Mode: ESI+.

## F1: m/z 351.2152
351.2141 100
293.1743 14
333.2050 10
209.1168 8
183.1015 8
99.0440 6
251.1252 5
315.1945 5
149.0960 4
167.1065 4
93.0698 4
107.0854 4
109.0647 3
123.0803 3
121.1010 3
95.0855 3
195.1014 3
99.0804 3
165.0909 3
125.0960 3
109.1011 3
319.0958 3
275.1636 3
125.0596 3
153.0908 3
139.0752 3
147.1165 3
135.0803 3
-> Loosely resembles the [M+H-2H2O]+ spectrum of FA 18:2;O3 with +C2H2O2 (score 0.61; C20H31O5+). Candidate ion formulas, none certain: C20H31O5+ (score 0.89, explains 95%). Under C20H31O5+: fragments: 333.2050 C20H29O4+, 315.1945 C20H27O3+, 293.1743 C17H25O4+, 275.1636 C17H23O3+, 209.1168 C12H17O3+, 195.1014 C11H15O3+, 183.1015 C10H15O3+, 167.1065 C10H15O2+, 165.0909 C10H13O2+, 153.0908 C9H13O2+, 149.0960 C10H13O+, 147.1165 C11H15+, 139.0752 C8H11O2+, 135.0803 C9H11O+, 125.0960 C8H13O+, 125.0596 C7H9O2+, 123.0803 C8H11O+, 121.1010 C9H13+, 109.1011 C8H13+, 109.0647 C7H9O+, 107.0854 C8H11+, 99.0804 C6H11O+, 99.0440 C5H7O2+, 95.0855 C7H11+, 93.0698 C7H9+. Neutral losses: H2O to 333.2050, 2 H2O to 315.1945. Eluted at 4.4 min.

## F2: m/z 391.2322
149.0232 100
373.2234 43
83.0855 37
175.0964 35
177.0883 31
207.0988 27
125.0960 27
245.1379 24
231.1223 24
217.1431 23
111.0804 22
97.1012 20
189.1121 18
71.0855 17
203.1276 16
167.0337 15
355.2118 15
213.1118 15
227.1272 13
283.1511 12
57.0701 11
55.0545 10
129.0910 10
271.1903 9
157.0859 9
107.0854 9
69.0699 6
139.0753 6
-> Ion formula probably C19H35O8+. Eluted at 4.4 min.
Fragment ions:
  55.0545 = C4H7+
  57.0701 = C4H9+
  69.0699 = C5H9+
  71.0855 = C5H11+
  83.0855 = C6H11+
  97.1012 = C7H13+
  107.0854 = C8H11+
  111.0804 = C7H11O+
  125.0960 = C8H13O+
  129.0910 = C7H13O2+
  139.0753 = C8H11O2+
  149.0232 = C8H5O3+
  157.0859 = C8H13O3+
  167.0337 = C8H7O4+
  175.0964 = C8H15O4+
  189.1121 = C9H17O4+
  203.1276 = C10H19O4+
  213.1118 = C11H17O4+
  217.1431 = C11H21O4+
  227.1272 = C12H19O4+
  231.1223 = C11H19O5+
  245.1379 = C12H21O5+
  271.1903 = C15H27O4+
  355.2118 = C19H31O6+

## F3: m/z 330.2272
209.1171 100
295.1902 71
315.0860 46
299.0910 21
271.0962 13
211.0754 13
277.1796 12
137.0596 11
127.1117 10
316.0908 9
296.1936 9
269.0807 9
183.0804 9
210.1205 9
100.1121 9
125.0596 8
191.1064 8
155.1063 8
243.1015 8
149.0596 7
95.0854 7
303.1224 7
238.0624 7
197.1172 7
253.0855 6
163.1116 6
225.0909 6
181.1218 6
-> Likely formula C17H28O5 ([M+NH4]+, ion C17H32NO5+). Some main peaks are unassigned, so the spectrum may be mixed. Eluted at 4.3 min.

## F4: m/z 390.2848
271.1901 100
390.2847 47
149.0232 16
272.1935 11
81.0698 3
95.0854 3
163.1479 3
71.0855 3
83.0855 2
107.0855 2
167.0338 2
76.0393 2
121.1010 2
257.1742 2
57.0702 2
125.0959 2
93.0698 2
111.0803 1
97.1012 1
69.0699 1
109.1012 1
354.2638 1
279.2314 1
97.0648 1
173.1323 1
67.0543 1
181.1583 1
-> Ion formula probably C20H40NO6+. This scan alone may not settle the call. (p = 0.86). Eluted at 4.3 min.
Fragment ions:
  149.0232 = C8H5O3+
  271.1901 = C15H27O4+
  390.2847 = precursor

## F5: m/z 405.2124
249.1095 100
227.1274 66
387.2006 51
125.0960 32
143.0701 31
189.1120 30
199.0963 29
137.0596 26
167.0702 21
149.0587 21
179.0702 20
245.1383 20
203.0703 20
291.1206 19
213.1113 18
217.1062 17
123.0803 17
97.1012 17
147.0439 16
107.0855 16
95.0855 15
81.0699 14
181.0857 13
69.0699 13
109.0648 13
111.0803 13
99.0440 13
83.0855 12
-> Composition C19H33O9+; not identified further. (p = 0.93). Eluted at 4.4 min.
Fragment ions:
  69.0699 = C5H9+
  81.0699 = C6H9+
  83.0855 = C6H11+
  95.0855 = C7H11+
  97.1012 = C7H13+
  99.0440 = C5H7O2+
  107.0855 = C8H11+
  109.0648 = C7H9O+
  111.0803 = C7H11O+
  123.0803 = C8H11O+
  125.0960 = C8H13O+
  137.0596 = C8H9O2+
  143.0701 = C7H11O3+
  147.0439 = C9H7O2+
  149.0587 = C9H9O2+
  167.0702 = C9H11O3+
  179.0702 = C10H11O3+
  181.0857 = C10H13O3+
  189.1120 = C9H17O4+
  199.0963 = C10H15O4+
  203.0703 = C12H11O3+
  213.1113 = C11H17O4+
  217.1062 = C10H17O5+
  227.1274 = C12H19O4+
  245.1383 = C12H21O5+
  387.2006 = C19H31O8+

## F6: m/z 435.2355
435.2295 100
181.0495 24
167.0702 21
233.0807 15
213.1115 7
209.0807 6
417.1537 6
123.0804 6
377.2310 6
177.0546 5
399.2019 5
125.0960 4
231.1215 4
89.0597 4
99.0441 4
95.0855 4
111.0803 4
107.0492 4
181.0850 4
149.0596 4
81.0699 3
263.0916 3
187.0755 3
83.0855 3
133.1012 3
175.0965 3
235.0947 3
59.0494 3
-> Low-mass fragments fit 167.0702 C9H11O3+, 133.1012 C10H13+, 125.0960 C8H13O+, 123.0804 C8H11O+, 111.0803 C7H11O+, 107.0492 C7H7O+, 99.0441 C5H7O2+, 95.0855 C7H11+, 89.0597 C4H9O2+, 83.0855 C6H11+, 81.0699 C6H9+, 59.0494 C3H7O+. Often a marker: 89.0597 (polyethylene glycol unit); isomers are possible. Eluted at 4.3 min.

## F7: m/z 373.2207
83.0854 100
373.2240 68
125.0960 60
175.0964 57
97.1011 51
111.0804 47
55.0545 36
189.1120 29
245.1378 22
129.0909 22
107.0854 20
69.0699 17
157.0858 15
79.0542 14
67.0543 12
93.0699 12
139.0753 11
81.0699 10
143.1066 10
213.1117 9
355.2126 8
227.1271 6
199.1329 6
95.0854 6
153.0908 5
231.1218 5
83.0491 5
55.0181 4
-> Ion formula probably C19H33O7+. (p = 0.88). Eluted at 4.3 min.
Fragment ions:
  55.0181 = C3H3O+
  55.0545 = C4H7+
  67.0543 = C5H7+
  69.0699 = C5H9+
  79.0542 = C6H7+
  81.0699 = C6H9+
  83.0491 = C5H7O+
  83.0854 = C6H11+
  93.0699 = C7H9+
  95.0854 = C7H11+
  97.1011 = C7H13+
  107.0854 = C8H11+
  111.0804 = C7H11O+
  125.0960 = C8H13O+
  129.0909 = C7H13O2+
  139.0753 = C8H11O2+
  143.1066 = C8H15O2+
  153.0908 = C9H13O2+
  157.0858 = C8H13O3+
  175.0964 = C8H15O4+
  189.1120 = C9H17O4+
  199.1329 = C11H19O3+
  213.1117 = C11H17O4+
  227.1271 = C12H19O4+
  231.1218 = C11H19O5+
  245.1378 = C12H21O5+
  373.2240 = precursor

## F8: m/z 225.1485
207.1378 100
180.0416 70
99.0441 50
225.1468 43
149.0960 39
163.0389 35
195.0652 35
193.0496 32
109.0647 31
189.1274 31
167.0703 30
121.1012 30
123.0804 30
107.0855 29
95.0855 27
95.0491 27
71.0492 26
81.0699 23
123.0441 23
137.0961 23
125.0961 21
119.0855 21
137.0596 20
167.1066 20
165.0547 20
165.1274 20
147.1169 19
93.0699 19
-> Likely formula C13H20O3 ([M+H]+, ion C13H21O3+). (p = 0.86). Eluted at 4.4 min.
Fragment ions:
  71.0492 = C4H7O+
  81.0699 = C6H9+
  93.0699 = C7H9+
  95.0491 = C6H7O+
  95.0855 = C7H11+
  99.0441 = C5H7O2+
  107.0855 = C8H11+
  109.0647 = C7H9O+
  119.0855 = C9H11+
  121.1012 = C9H13+
  123.0441 = C7H7O2+
  123.0804 = C8H11O+
  125.0961 = C8H13O+
  137.0596 = C8H9O2+
  137.0961 = C9H13O+
  147.1169 = C11H15+
  149.0960 = C10H13O+
  165.1274 = C11H17O+
  167.0703 = C9H11O3+
  167.1066 = C10H15O2+
  189.1274 = C13H17O+
  207.1378 = C13H19O2+
  225.1468 = precursor

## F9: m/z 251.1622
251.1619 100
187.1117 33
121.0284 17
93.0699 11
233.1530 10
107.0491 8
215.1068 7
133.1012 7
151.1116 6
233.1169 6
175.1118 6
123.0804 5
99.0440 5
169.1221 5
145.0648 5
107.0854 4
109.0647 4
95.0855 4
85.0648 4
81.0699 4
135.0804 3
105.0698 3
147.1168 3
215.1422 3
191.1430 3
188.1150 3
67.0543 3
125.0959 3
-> Ion formula probably C13H24NaO3+. This scan alone may not settle the call. Eluted at 4.3 min.

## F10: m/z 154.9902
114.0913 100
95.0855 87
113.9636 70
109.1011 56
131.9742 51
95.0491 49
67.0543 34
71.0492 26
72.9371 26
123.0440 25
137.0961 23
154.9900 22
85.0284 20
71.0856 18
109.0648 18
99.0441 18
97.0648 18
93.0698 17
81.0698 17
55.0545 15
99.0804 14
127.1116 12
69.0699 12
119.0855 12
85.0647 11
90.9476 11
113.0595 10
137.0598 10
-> Reads as iron adduct ion (FeC4H7N2O+). This scan alone may not settle the call. (p = 0.93). Eluted at 4.3 min.

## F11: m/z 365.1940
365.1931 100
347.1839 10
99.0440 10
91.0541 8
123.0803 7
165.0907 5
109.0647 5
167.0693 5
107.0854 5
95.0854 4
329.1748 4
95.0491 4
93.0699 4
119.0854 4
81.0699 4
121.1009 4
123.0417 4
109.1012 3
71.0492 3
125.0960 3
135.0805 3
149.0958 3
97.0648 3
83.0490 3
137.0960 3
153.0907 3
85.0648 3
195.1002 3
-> Likely formula C18H30O6 ([M+Na]+, ion C18H30NaO6+). (p = 0.76). Eluted at 4.2 min.
Fragment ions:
  71.0492 = C4H7O+
  81.0699 = C6H9+
  83.0490 = C5H7O+
  85.0648 = C5H9O+
  91.0541 = C7H7+
  93.0699 = C7H9+
  95.0491 = C6H7O+
  95.0854 = C7H11+
  97.0648 = C6H9O+
  99.0440 = C5H7O2+
  107.0854 = C8H11+
  109.0647 = C7H9O+
  109.1012 = C8H13+
  119.0854 = C9H11+
  121.1009 = C9H13+
  123.0417 = C5H8NaO2+
  123.0803 = C8H11O+
  125.0960 = C8H13O+
  135.0805 = C9H11O+
  137.0960 = C9H13O+
  149.0958 = C10H13O+
  153.0907 = C9H13O2+
  165.0907 = C10H13O2+
  167.0693 = C9H11O3+
  365.1931 = precursor

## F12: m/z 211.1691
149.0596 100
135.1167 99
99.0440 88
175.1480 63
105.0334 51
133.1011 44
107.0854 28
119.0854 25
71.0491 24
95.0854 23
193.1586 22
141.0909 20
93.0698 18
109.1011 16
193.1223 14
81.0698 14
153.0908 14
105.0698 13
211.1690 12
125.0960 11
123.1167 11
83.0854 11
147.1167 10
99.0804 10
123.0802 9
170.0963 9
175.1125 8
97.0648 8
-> Likely formula C13H22O2 ([M+H]+, ion C13H23O2+). (p = 0.99). Eluted at 4.3 min.
Fragment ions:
  71.0491 = C4H7O+
  81.0698 = C6H9+
  83.0854 = C6H11+
  93.0698 = C7H9+
  95.0854 = C7H11+
  97.0648 = C6H9O+
  99.0440 = C5H7O2+
  99.0804 = C6H11O+
  105.0698 = C8H9+
  107.0854 = C8H11+
  109.1011 = C8H13+
  123.0802 = C8H11O+
  123.1167 = C9H15+
  125.0960 = C8H13O+
  133.1011 = C10H13+
  135.1167 = C10H15+
  141.0909 = C8H13O2+
  147.1167 = C11H15+
  153.0908 = C9H13O2+
  175.1480 = C13H19+
  193.1586 = C13H21O+
  211.1690 = precursor

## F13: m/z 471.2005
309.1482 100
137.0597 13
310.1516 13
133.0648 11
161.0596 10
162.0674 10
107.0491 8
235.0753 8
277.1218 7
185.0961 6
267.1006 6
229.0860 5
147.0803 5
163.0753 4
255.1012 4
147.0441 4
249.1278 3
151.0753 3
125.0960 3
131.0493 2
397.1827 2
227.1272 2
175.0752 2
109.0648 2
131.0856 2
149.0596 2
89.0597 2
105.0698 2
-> Ion formula probably C26H31O8+. (p = 0.75). Eluted at 4.4 min.
Fragment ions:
  107.0491 = C7H7O+
  133.0648 = C9H9O+
  137.0597 = C8H9O2+
  147.0803 = C10H11O+
  161.0596 = C10H9O2+
  162.0674 = C10H10O2+•
  163.0753 = C10H11O2+
  185.0961 = C13H13O+
  229.0860 = C14H13O3+
  235.0753 = C16H11O2+
  255.1012 = C16H15O3+
  267.1006 = C17H15O3+
  277.1218 = C19H17O2+
  309.1482 = C20H21O3+

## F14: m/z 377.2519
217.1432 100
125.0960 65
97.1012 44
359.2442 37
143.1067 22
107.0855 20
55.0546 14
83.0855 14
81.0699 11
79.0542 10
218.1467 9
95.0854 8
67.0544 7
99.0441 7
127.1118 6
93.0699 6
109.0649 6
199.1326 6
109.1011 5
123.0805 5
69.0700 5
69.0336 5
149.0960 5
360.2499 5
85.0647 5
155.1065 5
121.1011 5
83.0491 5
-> Ion formula probably C19H37O7+. Eluted at 4.4 min.
Fragment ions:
  55.0546 = C4H7+
  67.0544 = C5H7+
  69.0336 = C4H5O+
  69.0700 = C5H9+
  79.0542 = C6H7+
  81.0699 = C6H9+
  83.0491 = C5H7O+
  83.0855 = C6H11+
  85.0647 = C5H9O+
  93.0699 = C7H9+
  95.0854 = C7H11+
  97.1012 = C7H13+
  99.0441 = C5H7O2+
  107.0855 = C8H11+
  109.0649 = C7H9O+
  109.1011 = C8H13+
  121.1011 = C9H13+
  123.0805 = C8H11O+
  125.0960 = C8H13O+
  127.1118 = C8H15O+
  143.1067 = C8H15O2+
  149.0960 = C10H13O+
  155.1065 = C9H15O2+
  199.1326 = C11H19O3+
  217.1432 = C11H21O4+

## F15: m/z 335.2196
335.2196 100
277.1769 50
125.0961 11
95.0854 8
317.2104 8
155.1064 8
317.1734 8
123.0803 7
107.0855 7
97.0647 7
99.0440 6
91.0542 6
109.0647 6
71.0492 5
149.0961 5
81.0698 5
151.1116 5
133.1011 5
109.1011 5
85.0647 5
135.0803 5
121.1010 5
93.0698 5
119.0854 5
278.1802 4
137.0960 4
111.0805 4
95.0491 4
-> Low-mass fragments fit 155.1064 C9H15O2+, 151.1116 C10H15O+, 137.0960 C9H13O+, 135.0803 C9H11O+, 133.1011 C10H13+, 125.0961 C8H13O+, 123.0803 C8H11O+, 121.1010 C9H13+, 119.0854 C9H11+, 111.0805 C7H11O+, 109.1011 C8H13+, 109.0647 C7H9O+, 107.0855 C8H11+, 99.0440 C5H7O2+, 97.0647 C6H9O+, 95.0854 C7H11+, 95.0491 C6H7O+, 93.0698 C7H9+, 91.0542 C7H7+, 85.0647 C5H9O+, 81.0698 C6H9+, 71.0492 C4H7O+. Eluted at 4.4 min.

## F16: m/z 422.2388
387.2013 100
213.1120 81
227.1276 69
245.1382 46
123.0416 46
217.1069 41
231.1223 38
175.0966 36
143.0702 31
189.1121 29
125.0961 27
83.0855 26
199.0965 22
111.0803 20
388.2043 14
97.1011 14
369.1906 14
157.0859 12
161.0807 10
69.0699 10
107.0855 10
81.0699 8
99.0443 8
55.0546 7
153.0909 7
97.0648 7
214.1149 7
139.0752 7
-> Ion formula probably C19H36NO9+. Eluted at 4.3 min.
Fragment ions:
  55.0546 = C4H7+
  69.0699 = C5H9+
  81.0699 = C6H9+
  83.0855 = C6H11+
  97.0648 = C6H9O+
  97.1011 = C7H13+
  99.0443 = C5H7O2+
  107.0855 = C8H11+
  111.0803 = C7H11O+
  125.0961 = C8H13O+
  139.0752 = C8H11O2+
  143.0702 = C7H11O3+
  153.0909 = C9H13O2+
  157.0859 = C8H13O3+
  161.0807 = C7H13O4+
  175.0966 = C8H15O4+
  189.1121 = C9H17O4+
  199.0965 = C10H15O4+
  213.1120 = C11H17O4+
  217.1069 = C10H17O5+
  227.1276 = C12H19O4+
  231.1223 = C11H19O5+
  245.1382 = C12H21O5+
  369.1906 = C19H29O7+
  387.2013 = C19H31O8+

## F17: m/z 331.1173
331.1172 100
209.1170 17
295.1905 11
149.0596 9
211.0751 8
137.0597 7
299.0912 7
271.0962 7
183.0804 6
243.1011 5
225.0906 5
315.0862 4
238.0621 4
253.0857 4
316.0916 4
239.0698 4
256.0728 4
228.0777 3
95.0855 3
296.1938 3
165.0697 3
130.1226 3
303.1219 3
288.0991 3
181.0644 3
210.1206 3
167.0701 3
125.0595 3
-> Likely formula C18H18O6 ([M+H]+, ion C18H19O6+). (p = 0.87). Eluted at 4.3 min.
Fragment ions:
  95.0855 = C7H11+
  125.0595 = C7H9O2+
  137.0597 = C8H9O2+
  149.0596 = C9H9O2+
  165.0697 = C13H9+
  167.0701 = C9H11O3+
  181.0644 = C13H9O+
  183.0804 = C13H11O+
  211.0751 = C14H11O2+
  225.0906 = C15H13O2+
  228.0777 = C14H12O3+•
  238.0621 = C15H10O3+•
  239.0698 = C15H11O3+
  243.1011 = C15H15O3+
  253.0857 = C16H13O3+
  256.0728 = C15H12O4+•
  271.0962 = C16H15O4+
  288.0991 = C16H16O5+•
  299.0912 = C17H15O5+
  303.1219 = C17H19O5+
  315.0862 = C17H15O6+
  331.1172 = precursor

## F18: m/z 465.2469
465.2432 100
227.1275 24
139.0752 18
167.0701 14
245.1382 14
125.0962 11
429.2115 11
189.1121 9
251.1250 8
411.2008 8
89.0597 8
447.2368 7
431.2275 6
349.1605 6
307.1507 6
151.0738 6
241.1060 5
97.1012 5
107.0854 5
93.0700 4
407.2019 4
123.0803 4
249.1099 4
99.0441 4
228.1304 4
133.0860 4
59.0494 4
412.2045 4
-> Ion formula probably C23H38NaO8+. This scan alone may not settle the call. (p = 0.72). Eluted at 4.3 min.
Fragment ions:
  59.0494 = C3H7O+
  89.0597 = C4H9O2+
  93.0700 = C7H9+
  97.1012 = C7H13+
  99.0441 = C5H7O2+
  107.0854 = C8H11+
  123.0803 = C8H11O+
  125.0962 = C8H13O+
  133.0860 = C6H13O3+
  139.0752 = C8H11O2+
  151.0738 = C7H12NaO2+
  167.0701 = C9H11O3+
  189.1121 = C9H17O4+
  227.1275 = C12H19O4+
  241.1060 = C12H17O5+
  245.1382 = C12H21O5+
  249.1099 = C12H18NaO4+
  251.1250 = C12H20NaO4+
  307.1507 = C15H24NaO5+
  465.2432 = precursor

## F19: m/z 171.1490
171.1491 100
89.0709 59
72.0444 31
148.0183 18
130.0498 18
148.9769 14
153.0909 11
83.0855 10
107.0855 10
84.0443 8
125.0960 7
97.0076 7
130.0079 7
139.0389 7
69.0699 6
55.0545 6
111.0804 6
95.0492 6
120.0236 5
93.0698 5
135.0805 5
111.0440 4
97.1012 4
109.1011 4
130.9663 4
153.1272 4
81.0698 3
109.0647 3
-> Likely formula C9H18N2O ([M+H]+, ion C9H19N2O+). (p = 0.89). Eluted at 4.3 min.
Fragment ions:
  55.0545 = C4H7+
  69.0699 = C5H9+
  72.0444 = C3H6NO+
  81.0698 = C6H9+
  83.0855 = C6H11+
  84.0443 = C4H6NO+
  89.0709 = C3H9N2O+
  93.0698 = C7H9+
  97.1012 = C7H13+
  107.0855 = C8H11+
  109.1011 = C8H13+
  111.0804 = C7H11O+
  125.0960 = C8H13O+
  171.1491 = precursor
Ranked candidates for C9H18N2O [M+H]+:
  3-Cyclohexyl-1,1-dimethylurea, CN(C)C(=O)NC1CCCCC1, p=0.14
  other, p=0.86

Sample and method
Source given for the study: built environment
Instrument: Q Exactive
Extract: 50% ethanol
Surface location: Female Statue
Method: C18 positive ESI Q Exactive Plus
Setting: teaching building
Material: wood surface swab
Dataset: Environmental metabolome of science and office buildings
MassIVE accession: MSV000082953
